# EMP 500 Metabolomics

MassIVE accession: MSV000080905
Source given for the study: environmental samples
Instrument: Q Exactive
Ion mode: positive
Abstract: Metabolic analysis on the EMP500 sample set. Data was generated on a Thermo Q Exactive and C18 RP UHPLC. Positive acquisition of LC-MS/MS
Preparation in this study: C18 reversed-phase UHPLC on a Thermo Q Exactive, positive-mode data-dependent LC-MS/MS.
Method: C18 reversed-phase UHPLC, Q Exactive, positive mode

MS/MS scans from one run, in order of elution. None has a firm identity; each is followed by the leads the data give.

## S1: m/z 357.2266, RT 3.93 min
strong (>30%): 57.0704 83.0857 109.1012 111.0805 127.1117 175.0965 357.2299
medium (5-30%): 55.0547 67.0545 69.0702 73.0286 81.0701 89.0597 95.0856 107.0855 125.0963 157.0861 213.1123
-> Formula candidates: C19H33O6+, score 0.75. The first would be C19H32O6 as [M+H]+. Under C19H33O6+: main product ions: 213.1123 C11H17O4+, 175.0965 C8H15O4+, 157.0861 C8H13O3+, 127.1117 C8H15O+, 125.0963 C8H13O+, 111.0805 C7H11O+, 109.1012 C8H13+, 107.0855 C8H11+, 95.0856 C7H11+, 89.0597 C4H9O2+, 83.0857 C6H11+, 81.0701 C6H9+, 73.0286 C3H5O2+, 69.0702 C5H9+, 67.0545 C5H7+, 57.0704 C4H9+, 55.0547 C4H7+. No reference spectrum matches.

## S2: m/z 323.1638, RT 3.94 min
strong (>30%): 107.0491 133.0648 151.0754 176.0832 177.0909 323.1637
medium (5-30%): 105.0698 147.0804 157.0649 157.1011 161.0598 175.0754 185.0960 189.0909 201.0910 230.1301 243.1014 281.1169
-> Mass differences fit C3H6 to 281.1169. Formula candidates: C21H23O3+, score 0.85. Under C21H23O3+: assigned ions: 281.1169 C18H17O3+, 243.1014 C15H15O3+, 201.0910 C13H13O2+, 189.0909 C12H13O2+, 185.0960 C13H13O+, 177.0909 C11H13O2+, 175.0754 C11H11O2+, 161.0598 C10H9O2+, 157.1011 C12H13+, 157.0649 C11H9O+, 151.0754 C9H11O2+, 147.0804 C10H11O+, 133.0648 C9H9O+, 107.0491 C7H7O+, 105.0698 C8H9+. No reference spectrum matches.

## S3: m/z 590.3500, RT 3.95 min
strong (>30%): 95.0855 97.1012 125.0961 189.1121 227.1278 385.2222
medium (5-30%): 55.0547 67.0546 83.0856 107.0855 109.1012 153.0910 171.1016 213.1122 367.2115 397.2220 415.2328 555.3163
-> Fragments with one fitting formula: 109.1012 C8H13+, 107.0855 C8H11+, 97.1012 C7H13+, 95.0855 C7H11+, 83.0856 C6H11+, 67.0546 C5H7+, 55.0547 C4H7+. Formula candidates: C29H52NO11+, score 0.11. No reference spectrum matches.

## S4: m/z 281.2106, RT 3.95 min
strong (>30%): 69.0702 [C5H9+] 147.0441 148.0520 281.2106 [C17H29O3+ precursor]
medium (5-30%): 55.0547 [C4H7+] 57.0703 [C4H9+] 67.0545 [C5H7+] 71.0858 [C5H11+] 81.0701 [C6H9+] 83.0857 [C6H11+] 93.0700 [C7H9+] 95.0855 [C7H11+] 97.1012 [C7H13+] 109.1012 [C8H13+] 119.0493 [C8H7O+] 127.1117 [C8H15O+] 151.1118 [C10H15O+] 263.2007 [C17H27O2+ loss of H2O]
-> Tentative composition C17H29O3+. Estimated probability 0.80.

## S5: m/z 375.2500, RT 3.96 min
strong (>30%): 226.2168 375.2509 [C21H36NaO4+ precursor]
medium (5-30%): 67.0545 [C5H7+] 71.0859 [C5H11+] 81.0702 [C6H9+] 93.0699 [C7H9+] 95.0854 [C7H11+] 99.0442 [C5H7O2+] 99.0805 [C6H11O+] 107.0857 [C8H11+] 109.1013 [C8H13+] 121.1011 [C9H13+] 125.0961 [C8H13O+] 127.1116 [C8H15O+] 135.0802 [C9H11O+] 155.1067 [C9H15O2+] 165.0912 [C10H13O2+] 291.1947
-> Likely formula C21H36O4 ([M+Na]+, ion C21H36NaO4+). This ion alone may not settle the call. Estimated probability 0.85.

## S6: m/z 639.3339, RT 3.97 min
strong (>30%): 107.0855 [C8H11+] 125.0961 [C8H13O+] 211.0943 [C9H16NaO4+] 639.3350 [C31H52NaO12+ precursor]
medium (5-30%): 81.0701 [C6H9+] 83.0858 [C6H11+] 93.0699 [C7H9+] 95.0854 [C7H11+] 97.1012 [C7H13+] 109.1012 [C8H13+] 121.1011 [C9H13+] 133.1012 [C10H13+] 189.1120 [C9H17O4+] 193.1588 [C13H21O+] 225.1102 [C10H18NaO4+] 227.1272 [C12H19O4+] 437.2136 [C21H34NaO8+] 451.2316
-> Tentative composition C31H52NaO12+.

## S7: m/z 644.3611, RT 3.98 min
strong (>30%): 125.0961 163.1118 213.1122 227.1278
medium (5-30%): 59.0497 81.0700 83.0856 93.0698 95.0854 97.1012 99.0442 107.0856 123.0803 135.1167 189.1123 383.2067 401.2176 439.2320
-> Fragments with one fitting formula: 135.1167 C10H15+, 107.0856 C8H11+, 97.1012 C7H13+, 95.0854 C7H11+, 93.0698 C7H9+, 83.0856 C6H11+, 81.0700 C6H9+, 59.0497 C3H7O+. Formula candidates: C32H54NO12+, score 0.11. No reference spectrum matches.

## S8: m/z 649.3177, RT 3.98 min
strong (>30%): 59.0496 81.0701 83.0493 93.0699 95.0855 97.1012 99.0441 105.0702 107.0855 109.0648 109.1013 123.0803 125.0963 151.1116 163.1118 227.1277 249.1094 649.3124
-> Fragments with one fitting formula: 109.1013 C8H13+, 107.0855 C8H11+, 105.0702 C8H9+, 97.1012 C7H13+, 95.0855 C7H11+, 93.0699 C7H9+, 81.0701 C6H9+, 59.0496 C3H7O+. Formula candidates: C29H49N2O14+, score 0.10. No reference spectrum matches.

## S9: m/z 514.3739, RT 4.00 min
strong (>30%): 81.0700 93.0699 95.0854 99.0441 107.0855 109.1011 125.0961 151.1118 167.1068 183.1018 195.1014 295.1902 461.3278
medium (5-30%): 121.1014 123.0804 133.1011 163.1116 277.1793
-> Formula candidates: C28H52NO7+, score 0.57. Under C28H52NO7+: main product ions: 461.3278 C28H45O5+, 295.1902 C17H27O4+, 277.1793 C17H25O3+, 195.1014 C11H15O3+, 183.1018 C10H15O3+, 167.1068 C10H15O2+, 163.1116 C11H15O+, 151.1118 C10H15O+, 133.1011 C10H13+, 125.0961 C8H13O+, 123.0804 C8H11O+, 121.1014 C9H13+, 109.1011 C8H13+, 107.0855 C8H11+, 99.0441 C5H7O2+, 95.0854 C7H11+, 93.0699 C7H9+, 81.0700 C6H9+. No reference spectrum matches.

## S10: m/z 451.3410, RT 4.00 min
strong (>30%): 81.0701 [C6H9+] 95.0856 [C7H11+] 107.0857 [C8H11+] 109.1010 [C8H13+] 121.1013 [C9H13+] 133.1014 [C10H13+] 135.1167 [C10H15+] 141.0910 [C8H13O2+] 147.1167 [C11H15+] 161.1326 [C12H17+] 255.2103 257.2260 [C19H29+] 397.3113 [C27H41O2+ loss of 3 H2O]
medium (5-30%): 93.0699 [C7H9+] 105.0700 [C8H9+] 119.0854 [C9H11+] 145.1011 [C11H13+] 159.1168 [C12H15+]
-> Tentative composition C27H47O5+. Class: Steroids and steroid derivatives. Estimated probability 0.69.

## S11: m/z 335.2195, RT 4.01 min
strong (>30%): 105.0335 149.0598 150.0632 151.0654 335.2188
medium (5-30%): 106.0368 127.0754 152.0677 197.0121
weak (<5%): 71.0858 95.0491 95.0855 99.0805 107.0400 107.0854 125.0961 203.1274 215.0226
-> Tentative composition C18H32NaO4+. This scan alone may not settle the call.

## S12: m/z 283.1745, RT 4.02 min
strong (>30%): 89.0598 [C4H9O2+] 133.0860 [C6H13O3+]
medium (5-30%): 67.0545 [C5H7+] 69.0702 [C5H9+] 71.0858 [C5H11+] 73.0287 [C3H5O2+] 81.0700 [C6H9+] 83.0857 [C6H11+] 93.0699 [C7H9+] 95.0856 [C7H11+] 99.0804 [C6H11O+] 107.0856 [C8H11+] 109.1013 [C8H13+] 121.1012 [C9H13+] 149.1325 [C11H17+] 177.1124 [C8H17O4+] 239.1487 [C10H23O6+ loss of C2H4O] 251.2002
-> Likely Hexaethylene glycol, OCCOCCOCCOCCOCCOCCO (C12H26O7, [M+H]+). Estimated probability 0.79.
Chance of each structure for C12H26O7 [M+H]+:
Hexaethylene glycol, OCCOCCOCCOCCOCCOCCO (79%)
none of these (21%)

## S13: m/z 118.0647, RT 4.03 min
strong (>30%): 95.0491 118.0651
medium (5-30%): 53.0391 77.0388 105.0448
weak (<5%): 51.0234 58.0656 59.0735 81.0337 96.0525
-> Tentative composition C8H8N+.

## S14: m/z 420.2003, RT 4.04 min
strong (>30%): 149.0598 [C9H9O2+]
medium (5-30%): 105.0335 [C7H5O+ benzoyl] 141.0182 [C6H5O4+] 159.0289 [C6H7O5+] 169.0132 [C7H5O5+] 187.0238 [C7H7O6+] 215.0187 [C8H7O7+]
weak (<5%): 57.0704 95.0855 109.1013 123.0077 125.0966 142.0214 150.0631 188.0271 203.1278 243.0866 271.0807
-> Likely 2-[2-[2-(2-benzoyloxyethoxy)ethoxy]ethoxy]ethyl benzoate, O=C(OCCOCCOCCOCCOC(=O)c1ccccc1)c1ccccc1 (C22H26O7, [M+NH4]+). Class: Benzene and substituted derivatives. Estimated probability 0.74.
Chance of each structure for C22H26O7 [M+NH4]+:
2-[2-[2-(2-benzoyloxyethoxy)ethoxy]ethoxy]ethyl benzoate, O=C(OCCOCCOCCOCCOC(=O)c1ccccc1)c1ccccc1 (74%)
none of these (26%)

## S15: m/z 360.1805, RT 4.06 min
strong (>30%): 106.0499 [C3H8NO3+] 149.0598 [C9H9O2+]
medium (5-30%): 60.0448 [C2H6NO+] 88.0394 [C3H6NO2+] 95.0856 [C7H11+] 105.0335 [C7H5O+] 125.0957 [C8H13O+] 150.0631
weak (<5%): 74.0968 81.0701 99.0803 107.0858 109.1011 121.1015 133.1014 167.1082 203.1276 [C10H19O4+] 209.1535
-> Tentative composition C20H26NO5+. This scan alone may not settle the call. Estimated probability 0.76.

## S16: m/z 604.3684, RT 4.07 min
strong (>30%): 97.1012 [C7H13+] 125.0961 [C8H13O+] 189.1122 [C9H17O4+] 227.1280 [C12H19O4+] 399.2380 [C21H35O7+]
medium (5-30%): 55.0547 [C4H7+] 67.0546 [C5H7+] 81.0700 [C6H9+] 83.0856 [C6H11+] 93.0699 [C7H9+] 107.0856 [C8H11+] 109.1012 [C8H13+] 153.0910 [C9H13O2+] 171.1017 [C9H15O3+] 381.2264 [C21H33O6+] 397.2225 [C21H33O7+] 415.2324 [C21H35O8+] 569.3311 [C30H49O10+ loss of H2O + NH3]
-> Tentative composition C30H54NO11+.

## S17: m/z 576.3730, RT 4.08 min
strong (>30%): 97.1012 [C7H13+] 107.0856 [C8H11+] 109.1012 [C8H13+] 125.0961 [C8H13O+] 189.1122 [C9H17O4+] 227.1279 [C12H19O4+] 245.1384 [C12H21O5+]
medium (5-30%): 55.0547 [C4H7+] 67.0547 [C5H7+] 71.0495 [C4H7O+] 81.0700 [C6H9+] 83.0857 [C6H11+] 95.0856 [C7H11+] 99.0442 [C5H7O2+] 111.0805 [C7H11O+] 153.0911 [C9H13O2+] 369.2277 [C20H33O6+] 399.2385 [C21H35O7+]
-> Tentative composition C29H54NO10+.

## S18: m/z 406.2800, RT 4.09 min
strong (>30%): 57.0703 [C4H9+] 97.1012 [C7H13+] 125.0961 [C8H13O+] 189.1122 [C9H17O4+] 201.1485 [C11H21O3+] 227.1279 371.2430 [C20H35O6+ loss of H2O + NH3]
medium (5-30%): 55.0547 [C4H7+] 67.0545 [C5H7+] 83.0856 [C6H11+] 107.0856 [C8H11+] 109.1012 [C8H13+] 127.1117 [C8H15O+] 135.0804 [C9H11O+] 171.1017 [C9H15O3+] 245.1382 [C12H21O5+] 372.2462
weak (<5%): 153.0911 [C9H13O2+]
-> Tentative composition C20H40NO7+.

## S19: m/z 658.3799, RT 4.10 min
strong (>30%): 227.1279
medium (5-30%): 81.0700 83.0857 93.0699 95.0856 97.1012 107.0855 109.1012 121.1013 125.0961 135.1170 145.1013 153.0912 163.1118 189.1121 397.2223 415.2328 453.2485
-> Fragments with one fitting formula: 145.1013 C11H13+, 135.1170 C10H15+, 121.1013 C9H13+, 109.1012 C8H13+, 107.0855 C8H11+, 97.1012 C7H13+, 95.0856 C7H11+, 93.0699 C7H9+, 83.0857 C6H11+, 81.0700 C6H9+. Formula candidates: C33H56NO12+, score 0.19. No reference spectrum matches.

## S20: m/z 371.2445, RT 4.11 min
strong (>30%): 89.0598 [C4H9O2+] 93.0699 [C7H9+] 133.0860 [C6H13O3+]
medium (5-30%): 57.0703 [C4H9+] 73.0286 [C3H5O2+] 81.0700 [C6H9+] 83.0857 [C6H11+] 91.0542 [C7H7+] 97.1013 [C7H13+] 107.0856 [C8H11+] 109.1013 [C8H13+] 111.0806 [C7H11O+] 125.0961 [C8H13O+] 127.1118 [C8H15O+] 168.1018 177.1125 [C8H17O4+] 189.1122 [C9H17O4+] 371.2423 [C20H35O6+ precursor]
-> Tentative composition C20H35O6+. This scan alone may not settle the call. Estimated probability 0.71.

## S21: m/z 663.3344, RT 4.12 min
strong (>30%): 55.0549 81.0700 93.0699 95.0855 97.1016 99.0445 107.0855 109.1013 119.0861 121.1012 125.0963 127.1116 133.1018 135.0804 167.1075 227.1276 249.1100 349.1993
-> Fragments with one fitting formula: 167.1075 C10H15O2+, 133.1018 C10H13+, 121.1012 C9H13+, 119.0861 C9H11+, 109.1013 C8H13+, 107.0855 C8H11+, 99.0445 C5H7O2+, 97.1016 C7H13+, 95.0855 C7H11+, 93.0699 C7H9+, 81.0700 C6H9+, 55.0549 C4H7+. Formula candidates: C35H51O12+, score 0.15. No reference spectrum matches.

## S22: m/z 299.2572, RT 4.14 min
strong (>30%): 57.0703 [C4H9+] 67.0545 [C5H7+] 69.0702 [C5H9+] 71.0858 [C5H11+] 81.0700 [C6H9+] 83.0856 [C6H11+] 85.1013 [C6H13+] 95.0855 [C7H11+] 97.1012 [C7H13+] 109.1012 [C8H13+] 111.1168 [C8H15+] 123.1167 [C9H15+] 141.1273 [C9H17O+] 155.1429 [C10H19O+] 245.2262 [C18H29+ loss of 3 H2O]
medium (5-30%): 89.0597 133.1011 [C10H13+] 263.2377 [C18H31O+ loss of 2 H2O]
-> Likely formula C18H34O3 ([M+H]+, ion C18H35O3+). Class: Fatty Acyls. Estimated probability 0.84.
Chance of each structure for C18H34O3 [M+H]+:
9-Oxooctadecanoic acid, CCCCCCCCCC(=O)CCCCCCCC(=O)O (30%)
10-Oxooctadecanoic acid, CCCCCCCCC(=O)CCCCCCCCC(=O)O (5%)
FA 18:1+1O, CCCCCCCCC1OC1CCCCCCCC(=O)O (4%)
none of these (61%)

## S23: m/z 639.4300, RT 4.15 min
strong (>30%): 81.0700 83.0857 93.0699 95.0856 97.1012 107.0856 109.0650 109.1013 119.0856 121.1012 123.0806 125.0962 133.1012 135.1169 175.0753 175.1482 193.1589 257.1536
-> Fragments with one fitting formula: 135.1169 C10H15+, 133.1012 C10H13+, 121.1012 C9H13+, 119.0856 C9H11+, 109.1013 C8H13+, 107.0856 C8H11+, 97.1012 C7H13+, 95.0856 C7H11+, 93.0699 C7H9+, 83.0857 C6H11+, 81.0700 C6H9+. Formula candidates: C32H63O12+, score 0.15. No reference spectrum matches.

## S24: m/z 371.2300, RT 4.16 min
strong (>30%): 89.0598 [C4H9O2+] 133.0859 [C6H13O3+]
medium (5-30%): 73.0287 [C3H5O2+] 81.0700 [C6H9+] 87.0442 [C4H7O2+] 93.0698 [C7H9+] 95.0855 [C7H11+] 107.0854 [C8H11+] 109.1013 [C8H13+] 121.1013 [C9H13+] 177.1124 [C8H17O4+] 327.2006 [C14H31O8+ loss of C2H4O]
weak (<5%): 67.0548 71.0497 111.0806 [C7H11O+] 123.0808 125.0966 [C8H13O+] 151.1127
-> [M+H]+ of C16H34O9; probably Octaethylene glycol, OCCOCCOCCOCCOCCOCCOCCOCCO or a near isomer. Estimated probability 0.72.
Chance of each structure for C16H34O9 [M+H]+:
Octaethylene glycol, OCCOCCOCCOCCOCCOCCOCCOCCO (43%)
none of these (57%)

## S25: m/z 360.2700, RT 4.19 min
strong (>30%): 67.0546 [C5H7+] 69.0701 [C5H9+] 81.0700 [C6H9+] 83.0857 [C6H11+] 93.0700 [C7H9+] 95.0856 [C7H11+] 107.0856 [C8H11+] 109.1012 [C8H13+] 121.1012 [C9H13+] 125.0960 133.1012 [C10H13+] 135.1167 [C10H15+] 275.2000 279.2312 293.2104 325.2367
medium (5-30%): 137.0962 139.1117
-> Tentative composition C26H34N+. This ion alone may not settle the call. Estimated probability 0.53.
